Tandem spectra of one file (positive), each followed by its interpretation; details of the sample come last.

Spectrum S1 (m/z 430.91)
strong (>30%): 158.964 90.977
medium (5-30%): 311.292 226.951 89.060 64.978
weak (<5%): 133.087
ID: Reads as inorganic or metal-containing ion. (p = 0.80). RT 7.1 min.

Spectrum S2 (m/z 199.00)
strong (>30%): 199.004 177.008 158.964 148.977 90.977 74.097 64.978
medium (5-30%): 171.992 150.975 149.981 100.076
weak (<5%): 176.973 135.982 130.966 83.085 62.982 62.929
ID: Reads as inorganic or metal-containing ion. (p = 0.80). RT 7.1 min.

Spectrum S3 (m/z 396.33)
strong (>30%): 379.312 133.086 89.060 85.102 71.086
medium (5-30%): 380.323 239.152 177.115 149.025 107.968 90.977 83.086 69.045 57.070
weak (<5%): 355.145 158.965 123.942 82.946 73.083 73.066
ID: No confident match or formula. RT 7.1 min.

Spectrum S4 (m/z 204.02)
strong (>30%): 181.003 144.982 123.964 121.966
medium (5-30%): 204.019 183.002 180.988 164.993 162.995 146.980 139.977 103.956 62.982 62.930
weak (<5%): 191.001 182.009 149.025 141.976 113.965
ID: Reads as metal adduct ion. (p = 0.71). RT 7.1 min.

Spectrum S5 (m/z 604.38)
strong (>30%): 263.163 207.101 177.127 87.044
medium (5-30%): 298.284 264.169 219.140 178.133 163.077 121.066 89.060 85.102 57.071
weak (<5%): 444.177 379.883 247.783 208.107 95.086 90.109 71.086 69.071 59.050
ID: Unassigned. RT 7.1 min.

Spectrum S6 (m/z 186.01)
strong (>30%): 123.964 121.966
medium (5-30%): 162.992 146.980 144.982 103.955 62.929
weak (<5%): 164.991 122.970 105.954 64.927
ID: Reads as inorganic or metal-containing ion. (p = 0.80). RT 7.2 min.

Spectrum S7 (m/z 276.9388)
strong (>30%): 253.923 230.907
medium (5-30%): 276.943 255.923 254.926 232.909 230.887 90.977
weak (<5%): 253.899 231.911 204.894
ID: Reads as inorganic or metal-containing ion. (p = 0.80). RT 7.2 min.

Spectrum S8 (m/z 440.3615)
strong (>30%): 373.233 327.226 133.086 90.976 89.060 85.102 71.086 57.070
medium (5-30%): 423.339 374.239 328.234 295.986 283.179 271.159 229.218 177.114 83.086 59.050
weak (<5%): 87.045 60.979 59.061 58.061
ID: Not annotated. RT 7.2 min.

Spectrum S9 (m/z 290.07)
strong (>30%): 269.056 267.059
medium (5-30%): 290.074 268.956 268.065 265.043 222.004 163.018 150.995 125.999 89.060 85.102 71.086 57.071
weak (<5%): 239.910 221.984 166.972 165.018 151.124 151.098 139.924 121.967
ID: Unassigned. RT 7.2 min.

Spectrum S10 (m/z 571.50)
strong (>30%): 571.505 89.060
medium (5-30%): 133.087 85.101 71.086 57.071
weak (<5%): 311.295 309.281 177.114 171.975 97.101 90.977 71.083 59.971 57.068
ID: Unknown. RT 7.2 min.

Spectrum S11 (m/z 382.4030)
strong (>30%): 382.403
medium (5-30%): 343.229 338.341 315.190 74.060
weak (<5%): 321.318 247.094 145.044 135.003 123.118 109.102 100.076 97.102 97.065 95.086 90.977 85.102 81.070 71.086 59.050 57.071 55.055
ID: No confident match or formula. RT 7.2 min.

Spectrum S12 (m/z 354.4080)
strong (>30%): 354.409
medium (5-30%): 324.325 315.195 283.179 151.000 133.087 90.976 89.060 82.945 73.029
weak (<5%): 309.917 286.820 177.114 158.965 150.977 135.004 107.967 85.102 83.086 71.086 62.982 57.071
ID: Not annotated. RT 7.2 min.

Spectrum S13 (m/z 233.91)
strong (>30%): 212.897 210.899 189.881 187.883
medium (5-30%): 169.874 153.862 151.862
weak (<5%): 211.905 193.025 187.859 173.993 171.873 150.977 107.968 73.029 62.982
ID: Reads as inorganic or metal-containing ion. (p = 0.80). RT 7.2 min.

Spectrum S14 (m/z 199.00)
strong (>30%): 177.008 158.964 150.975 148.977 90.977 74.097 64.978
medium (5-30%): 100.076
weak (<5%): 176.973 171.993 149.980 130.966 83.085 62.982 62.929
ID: Reads as inorganic or metal-containing ion. (p = 0.80). RT 7.3 min.

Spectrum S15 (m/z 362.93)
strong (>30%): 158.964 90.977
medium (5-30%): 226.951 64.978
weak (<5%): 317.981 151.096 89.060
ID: Reads as salt cluster ion (C2H9O10SNa6+). (p = 0.97). RT 7.3 min.

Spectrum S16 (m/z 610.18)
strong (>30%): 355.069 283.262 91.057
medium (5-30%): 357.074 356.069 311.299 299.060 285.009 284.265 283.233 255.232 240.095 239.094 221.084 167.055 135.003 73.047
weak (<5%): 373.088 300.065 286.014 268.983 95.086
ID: Reads as siloxane background ion. This scan alone may not settle the call. (p = 0.86). RT 7.3 min.

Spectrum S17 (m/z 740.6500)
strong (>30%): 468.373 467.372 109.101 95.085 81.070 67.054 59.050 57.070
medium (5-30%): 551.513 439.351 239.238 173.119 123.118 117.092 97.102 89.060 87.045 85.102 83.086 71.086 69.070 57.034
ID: Not annotated. RT 7.3 min.

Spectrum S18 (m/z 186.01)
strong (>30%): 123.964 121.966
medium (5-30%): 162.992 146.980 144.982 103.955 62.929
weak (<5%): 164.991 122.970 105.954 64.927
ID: Reads as inorganic or metal-containing ion. (p = 0.80). RT 7.3 min.

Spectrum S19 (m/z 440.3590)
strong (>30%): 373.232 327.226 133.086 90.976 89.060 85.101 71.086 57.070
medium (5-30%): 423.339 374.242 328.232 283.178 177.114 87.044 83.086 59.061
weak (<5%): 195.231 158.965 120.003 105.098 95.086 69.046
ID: Unassigned. RT 7.4 min.

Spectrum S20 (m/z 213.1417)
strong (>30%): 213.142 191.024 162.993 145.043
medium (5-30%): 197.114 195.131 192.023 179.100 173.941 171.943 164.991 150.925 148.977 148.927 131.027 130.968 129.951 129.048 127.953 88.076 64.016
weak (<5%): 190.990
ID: Not annotated. RT 7.4 min.

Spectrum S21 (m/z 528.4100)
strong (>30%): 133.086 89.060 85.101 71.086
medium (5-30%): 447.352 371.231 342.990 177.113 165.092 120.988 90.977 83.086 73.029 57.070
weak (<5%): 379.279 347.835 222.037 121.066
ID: No confident match or formula. RT 7.4 min.

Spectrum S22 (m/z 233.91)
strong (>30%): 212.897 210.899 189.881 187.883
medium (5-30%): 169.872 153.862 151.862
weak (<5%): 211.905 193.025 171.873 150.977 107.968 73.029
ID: Reads as inorganic or metal-containing ion. (p = 0.80). RT 7.4 min.

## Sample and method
Mass spectrometer: Q Exactive
Preparation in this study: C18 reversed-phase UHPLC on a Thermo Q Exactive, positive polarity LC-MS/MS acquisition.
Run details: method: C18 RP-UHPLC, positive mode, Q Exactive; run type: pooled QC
Title: ONR HumanStudy
